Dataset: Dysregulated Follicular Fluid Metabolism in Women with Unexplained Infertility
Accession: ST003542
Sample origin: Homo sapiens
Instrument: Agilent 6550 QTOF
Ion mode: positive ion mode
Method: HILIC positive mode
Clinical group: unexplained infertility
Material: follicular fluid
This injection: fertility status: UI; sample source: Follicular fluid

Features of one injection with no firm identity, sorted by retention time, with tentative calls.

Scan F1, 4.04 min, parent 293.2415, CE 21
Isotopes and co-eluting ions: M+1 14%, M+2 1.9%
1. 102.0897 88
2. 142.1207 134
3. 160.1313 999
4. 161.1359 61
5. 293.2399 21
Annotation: Tentatively Edetol, CC(O)CN(CCN(CC(C)O)CC(C)O)CC(C)O (C14H32N2O4, [M+H]+). Likely class: Organonitrogen compounds.
Assigned peaks: 102.0897 = C5H12NO+; 142.1207 = C8H16NO+; 160.1313 = C8H18NO2+; 293.2399 = precursor
Chance of each structure for C14H32N2O4 [M+H]+: Edetol, CC(O)CN(CCN(CC(C)O)CC(C)O)CC(C)O, p=53%; other, p=47%

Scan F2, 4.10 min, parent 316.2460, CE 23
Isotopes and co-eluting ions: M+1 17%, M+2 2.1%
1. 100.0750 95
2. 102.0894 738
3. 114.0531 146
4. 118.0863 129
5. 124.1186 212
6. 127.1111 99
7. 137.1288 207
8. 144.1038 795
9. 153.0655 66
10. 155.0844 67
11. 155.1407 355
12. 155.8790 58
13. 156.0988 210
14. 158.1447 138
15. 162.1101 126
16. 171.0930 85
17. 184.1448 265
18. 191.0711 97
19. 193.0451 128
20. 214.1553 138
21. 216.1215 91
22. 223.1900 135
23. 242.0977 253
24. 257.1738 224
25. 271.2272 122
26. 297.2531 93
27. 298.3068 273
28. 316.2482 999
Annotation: Fragments with one fitting formula: 100.0750 C5H10NO+.

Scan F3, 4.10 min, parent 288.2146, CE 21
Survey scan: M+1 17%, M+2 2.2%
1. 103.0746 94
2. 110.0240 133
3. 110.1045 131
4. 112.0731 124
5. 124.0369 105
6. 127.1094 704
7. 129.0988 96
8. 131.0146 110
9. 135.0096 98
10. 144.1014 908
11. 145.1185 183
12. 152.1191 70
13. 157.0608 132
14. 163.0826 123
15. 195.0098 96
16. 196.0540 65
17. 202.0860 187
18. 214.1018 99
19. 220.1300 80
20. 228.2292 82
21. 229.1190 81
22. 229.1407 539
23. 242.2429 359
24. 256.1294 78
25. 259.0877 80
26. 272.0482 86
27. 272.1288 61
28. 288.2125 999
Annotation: Tentative composition C15H30NO4+. A better scan would help confirm this.

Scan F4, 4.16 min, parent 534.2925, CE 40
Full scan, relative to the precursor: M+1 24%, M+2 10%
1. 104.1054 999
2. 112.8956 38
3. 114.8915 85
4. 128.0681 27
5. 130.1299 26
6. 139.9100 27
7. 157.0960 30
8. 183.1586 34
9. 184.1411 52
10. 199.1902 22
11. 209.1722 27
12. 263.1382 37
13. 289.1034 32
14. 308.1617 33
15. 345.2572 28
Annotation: A weak lead: LPC 16:0, C24H50NO7P, [M+K]+. This ion alone may not settle the call.
Assigned peaks: 104.1054 = C5H14NO+

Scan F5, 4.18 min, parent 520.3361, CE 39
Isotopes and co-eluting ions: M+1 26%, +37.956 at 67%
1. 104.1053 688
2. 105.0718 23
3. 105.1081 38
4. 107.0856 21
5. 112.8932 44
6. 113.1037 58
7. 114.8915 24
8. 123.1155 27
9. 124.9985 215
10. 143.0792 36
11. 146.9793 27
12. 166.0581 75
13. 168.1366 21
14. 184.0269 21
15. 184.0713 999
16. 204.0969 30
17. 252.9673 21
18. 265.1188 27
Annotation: Ion C26H51NO7P+, likely [M+H]+ of C26H50NO7P; structure open. Likely class: Glycerophospholipids.
Assigned peaks: 104.1053 = C5H14NO+; 124.9985 = C2H6O4P+; 184.0713 = C5H15NO4P+

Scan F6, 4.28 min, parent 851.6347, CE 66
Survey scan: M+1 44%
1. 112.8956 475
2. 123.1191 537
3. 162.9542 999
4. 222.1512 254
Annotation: A weak lead: SM 42:2;O2, C47H93N2O6P, [M+K]+. This ion alone may not settle the call.
Assigned peaks: 162.9542 = C2H5KO4P+

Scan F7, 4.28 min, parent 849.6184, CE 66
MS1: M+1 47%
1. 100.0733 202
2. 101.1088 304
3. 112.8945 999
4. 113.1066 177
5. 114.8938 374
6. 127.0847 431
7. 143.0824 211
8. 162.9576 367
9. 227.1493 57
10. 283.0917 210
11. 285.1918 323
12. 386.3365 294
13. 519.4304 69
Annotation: The ion is C47H91KN2O6P+. This ion alone may not settle the call.

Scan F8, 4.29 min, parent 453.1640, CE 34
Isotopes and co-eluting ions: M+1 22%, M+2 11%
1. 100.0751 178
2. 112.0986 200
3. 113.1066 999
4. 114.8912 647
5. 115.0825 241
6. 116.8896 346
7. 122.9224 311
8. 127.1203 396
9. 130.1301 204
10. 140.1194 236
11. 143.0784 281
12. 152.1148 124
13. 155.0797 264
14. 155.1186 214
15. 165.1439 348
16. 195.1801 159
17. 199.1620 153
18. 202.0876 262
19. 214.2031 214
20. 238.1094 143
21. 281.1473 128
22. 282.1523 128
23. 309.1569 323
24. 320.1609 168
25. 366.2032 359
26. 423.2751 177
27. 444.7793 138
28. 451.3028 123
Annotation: Fragments with one fitting formula: 155.0797 C7H11N2O2+, 113.1066 C6H13N2+, 100.0751 C5H10NO+.

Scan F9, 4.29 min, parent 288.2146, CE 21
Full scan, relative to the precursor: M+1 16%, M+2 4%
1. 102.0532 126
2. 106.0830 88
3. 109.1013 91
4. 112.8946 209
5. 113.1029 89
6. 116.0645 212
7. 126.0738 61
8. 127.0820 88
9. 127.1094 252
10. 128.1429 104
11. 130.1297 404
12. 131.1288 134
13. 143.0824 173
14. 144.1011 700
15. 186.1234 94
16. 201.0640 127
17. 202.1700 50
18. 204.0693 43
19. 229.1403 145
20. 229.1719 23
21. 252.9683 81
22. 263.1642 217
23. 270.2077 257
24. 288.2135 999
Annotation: Tentative composition C15H30NO4+.

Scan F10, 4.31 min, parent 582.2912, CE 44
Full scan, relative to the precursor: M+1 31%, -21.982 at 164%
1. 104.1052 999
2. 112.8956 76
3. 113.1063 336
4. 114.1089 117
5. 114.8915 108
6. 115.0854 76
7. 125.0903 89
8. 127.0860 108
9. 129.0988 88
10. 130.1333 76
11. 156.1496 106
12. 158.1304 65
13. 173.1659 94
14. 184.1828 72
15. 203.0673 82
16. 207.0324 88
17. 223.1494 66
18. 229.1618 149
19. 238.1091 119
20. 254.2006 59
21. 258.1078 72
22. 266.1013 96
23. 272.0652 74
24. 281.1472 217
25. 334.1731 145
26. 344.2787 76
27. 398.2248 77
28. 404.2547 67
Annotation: Fragments with one fitting formula: 115.0854 C5H11N2O+, 113.1063 C6H13N2+.

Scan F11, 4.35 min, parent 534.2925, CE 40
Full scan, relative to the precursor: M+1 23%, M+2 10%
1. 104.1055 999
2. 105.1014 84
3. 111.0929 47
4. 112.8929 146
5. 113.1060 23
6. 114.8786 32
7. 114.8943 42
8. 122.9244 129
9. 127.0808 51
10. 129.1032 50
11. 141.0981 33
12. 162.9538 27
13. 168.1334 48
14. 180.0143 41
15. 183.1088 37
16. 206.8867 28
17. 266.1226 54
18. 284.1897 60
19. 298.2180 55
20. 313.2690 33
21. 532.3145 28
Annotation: Probably LPC 16:0, C24H50NO7P, as [M+K]+. A better scan would help confirm this.
Assigned peaks: 104.1055 = C5H14NO+

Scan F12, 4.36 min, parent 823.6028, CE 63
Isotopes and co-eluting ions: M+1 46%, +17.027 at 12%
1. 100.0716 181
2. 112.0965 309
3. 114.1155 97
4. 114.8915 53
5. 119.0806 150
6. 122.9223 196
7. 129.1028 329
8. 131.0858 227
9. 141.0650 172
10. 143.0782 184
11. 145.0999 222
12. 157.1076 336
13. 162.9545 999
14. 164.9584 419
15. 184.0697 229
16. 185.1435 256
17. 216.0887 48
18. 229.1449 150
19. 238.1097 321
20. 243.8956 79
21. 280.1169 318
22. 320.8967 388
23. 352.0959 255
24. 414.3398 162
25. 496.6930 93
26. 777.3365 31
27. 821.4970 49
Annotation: Fragments with one fitting formula: 145.0999 C11H13+, 119.0806 C4H11N2O2+.

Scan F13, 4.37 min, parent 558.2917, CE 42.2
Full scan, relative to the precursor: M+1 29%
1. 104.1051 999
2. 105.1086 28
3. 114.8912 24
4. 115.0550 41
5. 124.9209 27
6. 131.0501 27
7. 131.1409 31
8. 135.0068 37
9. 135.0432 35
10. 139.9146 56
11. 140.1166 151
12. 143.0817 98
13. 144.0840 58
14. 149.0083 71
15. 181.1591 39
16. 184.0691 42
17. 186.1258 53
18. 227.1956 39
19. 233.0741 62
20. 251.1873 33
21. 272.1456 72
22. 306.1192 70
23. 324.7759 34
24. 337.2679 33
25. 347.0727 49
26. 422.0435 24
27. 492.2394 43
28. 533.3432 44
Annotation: A weak lead: LPC 18:2, C26H50NO7P, [M+K]+. This ion alone may not settle the call.
Assigned peaks: 104.1051 = C5H14NO+; 186.1258 = C13H16N+; 306.1192 = C11H26KNO4P+

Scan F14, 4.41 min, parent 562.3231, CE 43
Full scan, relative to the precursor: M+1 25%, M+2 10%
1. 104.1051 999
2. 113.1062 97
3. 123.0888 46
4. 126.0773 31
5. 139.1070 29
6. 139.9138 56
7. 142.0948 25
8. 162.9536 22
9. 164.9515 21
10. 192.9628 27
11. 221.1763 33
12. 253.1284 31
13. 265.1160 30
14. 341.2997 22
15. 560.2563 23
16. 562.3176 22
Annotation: Probably LPC 18:0, C26H54NO7P, as [M+K]+. This ion alone may not settle the call.
Assigned peaks: 104.1051 = C5H14NO+; 562.3176 = precursor

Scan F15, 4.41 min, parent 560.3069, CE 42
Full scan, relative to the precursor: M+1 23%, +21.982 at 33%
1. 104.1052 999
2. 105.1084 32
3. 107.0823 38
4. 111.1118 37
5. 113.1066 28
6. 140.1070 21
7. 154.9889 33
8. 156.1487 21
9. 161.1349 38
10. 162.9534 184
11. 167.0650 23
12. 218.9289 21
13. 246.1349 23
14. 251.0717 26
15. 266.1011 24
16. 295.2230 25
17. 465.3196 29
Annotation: A weak lead: LPC 18:1, C26H52NO7P, [M+K]+. This ion alone may not settle the call.
Assigned peaks: 104.1052 = C5H14NO+; 162.9534 = C2H5KO4P+

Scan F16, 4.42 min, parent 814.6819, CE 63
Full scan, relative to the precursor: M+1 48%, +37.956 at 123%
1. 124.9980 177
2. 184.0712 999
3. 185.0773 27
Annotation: Probably SM 42:2;O2, C47H93N2O6P, as [M+H]+. The selected precursor is its M+1 isotope peak.

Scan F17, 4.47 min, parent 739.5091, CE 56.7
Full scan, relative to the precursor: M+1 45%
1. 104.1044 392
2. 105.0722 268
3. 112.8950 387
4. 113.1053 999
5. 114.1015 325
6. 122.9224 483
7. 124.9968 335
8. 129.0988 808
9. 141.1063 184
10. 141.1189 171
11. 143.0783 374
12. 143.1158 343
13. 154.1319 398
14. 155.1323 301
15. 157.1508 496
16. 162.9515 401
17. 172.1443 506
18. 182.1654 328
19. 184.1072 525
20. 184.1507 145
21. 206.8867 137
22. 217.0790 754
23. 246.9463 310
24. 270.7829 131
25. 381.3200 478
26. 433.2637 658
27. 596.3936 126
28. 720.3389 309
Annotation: Tentative composition C39H77KN2O6P+. This ion alone may not settle the call.

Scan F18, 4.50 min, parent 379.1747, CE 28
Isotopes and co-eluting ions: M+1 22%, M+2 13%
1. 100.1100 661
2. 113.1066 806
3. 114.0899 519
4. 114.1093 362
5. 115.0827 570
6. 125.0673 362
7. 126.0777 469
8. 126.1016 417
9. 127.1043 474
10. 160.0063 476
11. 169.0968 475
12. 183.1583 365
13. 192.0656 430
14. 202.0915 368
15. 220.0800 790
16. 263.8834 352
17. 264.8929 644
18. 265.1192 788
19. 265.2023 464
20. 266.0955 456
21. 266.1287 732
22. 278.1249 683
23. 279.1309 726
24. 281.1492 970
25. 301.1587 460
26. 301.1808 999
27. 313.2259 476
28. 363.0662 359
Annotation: Tentative composition C18H24FN4O4+. This ion alone may not settle the call.

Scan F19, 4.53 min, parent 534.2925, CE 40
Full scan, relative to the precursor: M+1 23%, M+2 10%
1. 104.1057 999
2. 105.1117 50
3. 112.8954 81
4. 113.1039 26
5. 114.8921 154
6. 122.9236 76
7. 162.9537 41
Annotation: Probably LPC 16:0, C24H50NO7P, as [M+K]+. This ion alone may not settle the call.
Assigned peaks: 104.1057 = C5H14NO+; 162.9537 = C2H5KO4P+
